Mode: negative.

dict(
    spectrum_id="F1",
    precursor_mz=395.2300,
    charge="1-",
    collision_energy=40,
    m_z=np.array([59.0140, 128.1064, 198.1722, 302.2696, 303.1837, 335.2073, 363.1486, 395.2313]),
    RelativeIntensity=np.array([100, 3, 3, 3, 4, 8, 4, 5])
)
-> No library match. Ranked ion formulas (unconfirmed): C18H35O9- 0.78. If C18H35O9-: fragment formulas: 335.2073 C16H31O7-, 59.0140 C2H3O2-. RT 16.3 min.

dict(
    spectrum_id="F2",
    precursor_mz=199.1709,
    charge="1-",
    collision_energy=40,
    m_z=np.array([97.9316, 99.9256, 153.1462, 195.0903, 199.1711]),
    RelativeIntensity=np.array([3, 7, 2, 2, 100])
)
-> Composition C12H23O2-; not identified further. RT 16.4 min.

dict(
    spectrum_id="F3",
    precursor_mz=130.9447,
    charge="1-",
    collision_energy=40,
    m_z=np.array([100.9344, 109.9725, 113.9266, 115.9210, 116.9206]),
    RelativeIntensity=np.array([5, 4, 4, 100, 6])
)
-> Reads as inorganic or metal-containing ion. RT 16.3 min.

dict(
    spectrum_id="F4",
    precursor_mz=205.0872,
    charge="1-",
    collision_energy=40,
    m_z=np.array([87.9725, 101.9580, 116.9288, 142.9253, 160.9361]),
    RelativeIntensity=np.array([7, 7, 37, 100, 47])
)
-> Reads as inorganic or metal-containing ion. RT 16.2 min.

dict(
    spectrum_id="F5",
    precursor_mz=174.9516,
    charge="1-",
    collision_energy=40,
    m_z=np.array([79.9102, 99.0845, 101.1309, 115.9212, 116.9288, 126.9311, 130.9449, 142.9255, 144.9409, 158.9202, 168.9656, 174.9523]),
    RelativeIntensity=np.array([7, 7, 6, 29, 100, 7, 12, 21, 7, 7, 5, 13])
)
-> Reads as inorganic or metal-containing ion. The spectrum may be mixed. RT 16.2 min.

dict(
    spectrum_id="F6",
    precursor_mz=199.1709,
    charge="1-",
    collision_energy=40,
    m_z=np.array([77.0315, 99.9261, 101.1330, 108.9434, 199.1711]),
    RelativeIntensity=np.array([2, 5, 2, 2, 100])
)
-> Composition C12H23O2-; not identified further. RT 16.2 min.

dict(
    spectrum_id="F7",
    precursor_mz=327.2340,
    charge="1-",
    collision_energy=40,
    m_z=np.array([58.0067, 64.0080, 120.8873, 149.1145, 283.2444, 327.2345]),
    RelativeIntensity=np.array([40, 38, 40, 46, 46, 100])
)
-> Tentative composition C22H31O2-. RT 16.3 min.

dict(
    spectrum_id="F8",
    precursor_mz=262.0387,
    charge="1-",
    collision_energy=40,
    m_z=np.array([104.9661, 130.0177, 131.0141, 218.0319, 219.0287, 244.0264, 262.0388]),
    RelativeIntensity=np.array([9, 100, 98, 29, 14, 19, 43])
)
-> Reads as metal adduct ion. RT 16.2 min.

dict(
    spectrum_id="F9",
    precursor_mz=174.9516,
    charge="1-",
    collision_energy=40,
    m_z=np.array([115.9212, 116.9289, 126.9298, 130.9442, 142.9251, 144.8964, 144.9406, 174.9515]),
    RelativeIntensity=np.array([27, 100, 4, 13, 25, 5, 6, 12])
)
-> Reads as inorganic or metal-containing ion. The spectrum may be mixed. RT 16.3 min.

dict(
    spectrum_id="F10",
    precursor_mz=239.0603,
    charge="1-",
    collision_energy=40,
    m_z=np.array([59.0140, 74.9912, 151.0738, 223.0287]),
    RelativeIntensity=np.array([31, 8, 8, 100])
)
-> Tentative composition C8H15O6S-. RT 16.3 min.
Peaks:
  59.0140 = C2H3O2-
  74.9912 = C2H3OS-
  223.0287 = C7H11O6S- (loss of CH4)

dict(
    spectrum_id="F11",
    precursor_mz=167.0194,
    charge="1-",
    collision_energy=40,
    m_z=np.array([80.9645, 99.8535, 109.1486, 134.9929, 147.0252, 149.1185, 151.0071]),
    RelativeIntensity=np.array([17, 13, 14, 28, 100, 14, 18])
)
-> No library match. No confident formula. Mass differences fit CH4O to 134.9929. RT 16.3 min.

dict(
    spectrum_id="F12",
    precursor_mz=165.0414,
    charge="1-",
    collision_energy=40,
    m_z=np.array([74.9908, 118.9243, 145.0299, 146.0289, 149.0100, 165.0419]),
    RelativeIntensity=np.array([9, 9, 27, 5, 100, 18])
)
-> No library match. Ranked ion formulas (unconfirmed): C6H13OS2- 0.43. RT 16.1 min.

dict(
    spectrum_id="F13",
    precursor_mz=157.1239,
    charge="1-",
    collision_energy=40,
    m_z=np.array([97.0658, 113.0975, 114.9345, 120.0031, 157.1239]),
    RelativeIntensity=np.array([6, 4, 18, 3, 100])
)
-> C9H17O2-; most likely C9H18O2 as [M-H]-. No structure assigned. RT 16.4 min.

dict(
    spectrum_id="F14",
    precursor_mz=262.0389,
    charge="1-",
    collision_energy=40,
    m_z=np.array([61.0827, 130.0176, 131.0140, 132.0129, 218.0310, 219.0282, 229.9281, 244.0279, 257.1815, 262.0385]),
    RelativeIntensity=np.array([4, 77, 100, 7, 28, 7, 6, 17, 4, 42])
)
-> Reads as metal adduct ion. RT 16.4 min.

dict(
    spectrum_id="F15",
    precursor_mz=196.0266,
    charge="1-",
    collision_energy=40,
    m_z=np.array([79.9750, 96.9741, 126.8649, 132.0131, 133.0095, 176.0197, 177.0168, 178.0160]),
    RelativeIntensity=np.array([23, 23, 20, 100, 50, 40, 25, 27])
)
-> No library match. No confident formula. Mass differences fit H2O to 178.0160, HF to 176.0197. RT 16.2 min.

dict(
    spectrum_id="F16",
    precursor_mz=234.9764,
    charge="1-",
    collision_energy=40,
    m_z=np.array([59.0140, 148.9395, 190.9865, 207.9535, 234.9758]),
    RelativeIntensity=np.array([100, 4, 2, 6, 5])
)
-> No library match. Ranked ion formulas (unconfirmed): C6H4ClN2O6- 0.18. RT 16.3 min.

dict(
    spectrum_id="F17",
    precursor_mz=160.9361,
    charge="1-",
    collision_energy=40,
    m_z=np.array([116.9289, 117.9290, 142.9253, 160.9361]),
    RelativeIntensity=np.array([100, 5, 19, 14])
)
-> Reads as inorganic or metal-containing ion. RT 16.3 min.

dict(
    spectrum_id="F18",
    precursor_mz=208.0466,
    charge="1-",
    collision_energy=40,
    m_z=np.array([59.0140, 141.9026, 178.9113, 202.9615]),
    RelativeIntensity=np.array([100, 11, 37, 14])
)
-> Tentative composition C6H10NO7-. RT 16.3 min.
Peaks:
  59.0140 = C2H3O2-

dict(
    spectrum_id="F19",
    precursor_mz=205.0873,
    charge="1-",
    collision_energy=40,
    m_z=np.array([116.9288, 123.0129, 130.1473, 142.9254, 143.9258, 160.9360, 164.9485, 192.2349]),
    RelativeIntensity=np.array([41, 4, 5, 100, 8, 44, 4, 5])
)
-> Reads as inorganic or metal-containing ion. The spectrum may be mixed. RT 16.4 min.

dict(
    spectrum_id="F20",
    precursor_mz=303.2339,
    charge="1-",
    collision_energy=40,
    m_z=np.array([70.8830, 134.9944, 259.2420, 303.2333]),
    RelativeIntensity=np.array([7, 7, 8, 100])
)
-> Tentative composition C20H31O2-. RT 16.2 min.

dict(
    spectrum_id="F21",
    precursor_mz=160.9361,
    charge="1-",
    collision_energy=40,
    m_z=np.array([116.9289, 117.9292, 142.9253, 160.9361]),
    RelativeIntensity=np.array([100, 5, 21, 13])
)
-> Reads as inorganic or metal-containing ion. RT 16.1 min.

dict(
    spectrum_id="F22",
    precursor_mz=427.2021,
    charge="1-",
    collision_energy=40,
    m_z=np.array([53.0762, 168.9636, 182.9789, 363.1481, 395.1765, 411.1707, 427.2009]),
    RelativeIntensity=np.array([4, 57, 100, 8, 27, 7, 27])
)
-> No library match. Ranked ion formulas (unconfirmed): C18H35O9S- 0.10. Mass differences fit CH4O to 395.1765. RT 16.3 min.

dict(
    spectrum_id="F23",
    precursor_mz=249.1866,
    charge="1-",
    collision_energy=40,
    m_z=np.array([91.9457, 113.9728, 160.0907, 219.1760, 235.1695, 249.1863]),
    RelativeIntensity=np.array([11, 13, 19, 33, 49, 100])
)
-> Composition C16H25O2-; not identified further. RT 16.4 min.

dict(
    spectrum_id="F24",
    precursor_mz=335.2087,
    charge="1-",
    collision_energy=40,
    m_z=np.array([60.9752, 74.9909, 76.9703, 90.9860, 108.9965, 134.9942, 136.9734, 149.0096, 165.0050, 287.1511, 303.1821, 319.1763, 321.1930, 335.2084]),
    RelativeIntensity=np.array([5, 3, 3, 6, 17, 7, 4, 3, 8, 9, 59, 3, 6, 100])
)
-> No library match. Ranked ion formulas (unconfirmed): C16H31O7- 0.79. Top candidate: [M-H]- of C16H32O7. If C16H31O7-: assigned ions: 321.1930 C15H29O7-, 319.1763 C15H27O7-, 303.1821 C15H27O6-, 287.1511 C14H23O6-, 165.0050 C4H5O7-, 149.0096 C4H5O6-, 136.9734 C2HO7-, 134.9942 C3H3O6-. Mass differences fit CH4O to 303.1821. RT 16.4 min.

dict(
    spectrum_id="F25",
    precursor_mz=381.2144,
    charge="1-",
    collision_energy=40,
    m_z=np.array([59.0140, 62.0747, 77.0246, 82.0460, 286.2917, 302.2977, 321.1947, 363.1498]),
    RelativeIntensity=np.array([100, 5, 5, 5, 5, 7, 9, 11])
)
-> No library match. Ranked ion formulas (unconfirmed): C17H33O9- 0.57; C18H29N4O5- 0.10. If C17H33O9-: fragments: 77.0246 C2H5O3-, 59.0140 C2H3O2-. RT 16.3 min.

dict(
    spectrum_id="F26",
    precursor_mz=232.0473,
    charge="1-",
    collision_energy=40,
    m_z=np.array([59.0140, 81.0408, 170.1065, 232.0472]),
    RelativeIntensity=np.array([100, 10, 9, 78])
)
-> Tentative composition C8H10NO7-. This scan alone may not settle the call. The spectrum may be mixed. RT 16.2 min.
Peaks:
  59.0140 = C2H3O2-
  232.0472 = C8H10NO7- precursor
Ranked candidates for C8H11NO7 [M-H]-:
  2,3-diacetyloxy-4-amino-4-oxobutanoic acid, CC(=O)OC(C(N)=O)C(OC(C)=O)C(=O)O, p=17%
  CC(=O)OC1COC2C(O[N+](=O)[O-])COC12, p=4%
  other, p=79%

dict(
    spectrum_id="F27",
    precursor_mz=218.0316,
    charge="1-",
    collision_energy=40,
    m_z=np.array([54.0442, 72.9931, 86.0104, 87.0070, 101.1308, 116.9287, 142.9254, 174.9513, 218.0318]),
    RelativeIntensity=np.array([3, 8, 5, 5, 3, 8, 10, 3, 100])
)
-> Reads as inorganic or metal-containing ion. This scan alone may not settle the call. RT 16.3 min.

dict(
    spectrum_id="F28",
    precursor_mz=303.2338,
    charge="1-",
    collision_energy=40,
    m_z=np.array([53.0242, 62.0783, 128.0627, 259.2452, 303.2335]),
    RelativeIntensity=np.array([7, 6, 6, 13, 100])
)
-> Tentative composition C20H31O2-. RT 16.4 min.

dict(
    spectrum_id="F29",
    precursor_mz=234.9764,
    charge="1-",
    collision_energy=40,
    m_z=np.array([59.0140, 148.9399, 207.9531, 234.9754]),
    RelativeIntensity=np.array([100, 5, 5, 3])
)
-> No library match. Ranked ion formulas (unconfirmed): C6H4ClN2O6- 0.18. RT 16.2 min.

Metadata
Mass spectrometer: Thermo Q Exactive HF hybrid Orbitrap
Sample: run type: pooled QC; chromatography: Reversed phase; Thermo Hypersil GOLD aQ (100 x 2.1mm,1.9um); material: Brain cortex
Study: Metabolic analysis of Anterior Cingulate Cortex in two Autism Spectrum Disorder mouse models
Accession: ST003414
